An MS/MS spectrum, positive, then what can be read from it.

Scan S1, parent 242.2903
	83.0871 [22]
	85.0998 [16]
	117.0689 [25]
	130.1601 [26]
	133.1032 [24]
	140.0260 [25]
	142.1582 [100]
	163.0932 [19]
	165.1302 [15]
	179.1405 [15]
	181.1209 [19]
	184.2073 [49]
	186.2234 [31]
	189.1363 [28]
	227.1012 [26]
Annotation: Unknown. tR 4.1 min.

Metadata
Instrument: maXis
Study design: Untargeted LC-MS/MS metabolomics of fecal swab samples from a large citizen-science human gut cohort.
Run type: blank
Study: AmericanGut3K dataset
Tags: Fecal
MassIVE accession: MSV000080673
